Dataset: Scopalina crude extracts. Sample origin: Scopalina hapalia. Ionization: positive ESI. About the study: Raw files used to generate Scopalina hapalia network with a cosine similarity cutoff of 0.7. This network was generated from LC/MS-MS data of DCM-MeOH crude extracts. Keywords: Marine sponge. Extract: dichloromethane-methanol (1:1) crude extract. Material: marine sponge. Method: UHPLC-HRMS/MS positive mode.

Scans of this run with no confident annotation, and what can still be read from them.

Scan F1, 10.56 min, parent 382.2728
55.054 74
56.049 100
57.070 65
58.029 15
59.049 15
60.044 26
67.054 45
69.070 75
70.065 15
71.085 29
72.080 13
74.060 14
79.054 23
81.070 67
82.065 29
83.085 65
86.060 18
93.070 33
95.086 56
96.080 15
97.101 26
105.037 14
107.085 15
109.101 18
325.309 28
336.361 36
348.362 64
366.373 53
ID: Likely formula C20H41NO2S ([M+Na]+, ion C20H41NNaO2S+). This ion alone may not settle the call. Estimated probability 0.88.
Peak formulas, by exact mass: 109.101: C8H13+; 107.085: C8H11+; 105.037: C4H9OS+; 97.101: C7H13+; 96.080: C6H10N+; 95.086: C7H11+; 93.070: C7H9+; 86.060: C4H8NO+; 83.085: C6H11+; 82.065: C5H8N+; 81.070: C6H9+; 79.054: C6H7+; 74.060: C3H8NO+; 72.080: C4H10N+; 71.085: C5H11+; 70.065: C4H8N+; 69.070: C5H9+; 67.054: C5H7+; 60.044: C2H6NO+; 59.049: C3H7O+; 58.029: C2H4NO+; 57.070: C4H9+; 56.049: C3H6N+; 55.054: C4H7+

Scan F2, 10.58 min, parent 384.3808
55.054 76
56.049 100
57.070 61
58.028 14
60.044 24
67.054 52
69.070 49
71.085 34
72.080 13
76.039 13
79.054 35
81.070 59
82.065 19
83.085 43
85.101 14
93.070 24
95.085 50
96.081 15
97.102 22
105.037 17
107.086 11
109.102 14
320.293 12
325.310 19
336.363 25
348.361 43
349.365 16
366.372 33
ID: Likely the lipid SPB 24:1;O2 (C24H49NO2, [M+H]+). Estimated probability 0.77.
Peak formulas, by exact mass: 366.372: C24H48NO+ (loss of H2O); 348.361: C24H46N+ (loss of 2 H2O); 336.363: C23H46N+ (loss of CH4O2); 325.310: C21H41O2+ (loss of C3H9N); 109.102: C8H13+; 107.086: C8H11+; 97.102: C7H13+; 96.081: C6H10N+; 95.085: C7H11+; 93.070: C7H9+; 85.101: C6H13+; 83.085: C6H11+; 82.065: C5H8N+; 81.070: C6H9+; 79.054: C6H7+; 76.039: C2H6NO2+; 72.080: C4H10N+; 71.085: C5H11+; 69.070: C5H9+; 67.054: C5H7+; 60.044: C2H6NO+; 58.028: C2H4NO+; 57.070: C4H9+; 56.049: C3H6N+; 55.054: C4H7+

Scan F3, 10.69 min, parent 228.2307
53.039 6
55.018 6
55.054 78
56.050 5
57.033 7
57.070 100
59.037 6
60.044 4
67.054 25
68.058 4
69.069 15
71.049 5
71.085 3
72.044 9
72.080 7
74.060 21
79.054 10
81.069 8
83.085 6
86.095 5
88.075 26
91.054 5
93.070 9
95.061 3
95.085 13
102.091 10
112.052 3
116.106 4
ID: [M+H]+ of C14H29NO; a weak lead is Tetradecanamide, CCCCCCCCCCCCCC(N)=O or something close to it. Estimated probability 0.50.
Possible structures for C14H29NO [M+H]+ (probability): Tetradecanamide, CCCCCCCCCCCCCC(N)=O: 0.44; none of these: 0.56
Peak formulas, by exact mass: 102.091: C5H12NO+ (loss of C9H18); 95.085: C7H11+ (loss of C7H19NO); 93.070: C7H9+ (loss of C7H21NO); 88.075: C4H10NO+ (loss of C10H20); 86.095: C5H12N+ (loss of C9H18O); 83.085: C6H11+ (loss of C8H19NO); 81.069: C6H9+ (loss of C8H21NO); 79.054: C6H7+ (loss of C8H23NO); 74.060: C3H8NO+ (loss of C11H22); 72.080: C4H10N+ (loss of C10H20O); 72.044: C3H6NO+ (loss of C11H24); 71.049: C4H7O+ (loss of C10H23N); 69.069: C5H9+ (loss of C9H21NO); 67.054: C5H7+ (loss of C9H23NO); 57.070: C4H9+ (loss of C10H21NO); 57.033: C3H5O+ (loss of C11H25N); 56.050: C3H6N+ (loss of C11H24O); 55.054: C4H7+ (loss of C10H23NO); 55.018: C3H3O+ (loss of C11H27N); 53.039: C4H5+ (loss of C10H25NO)
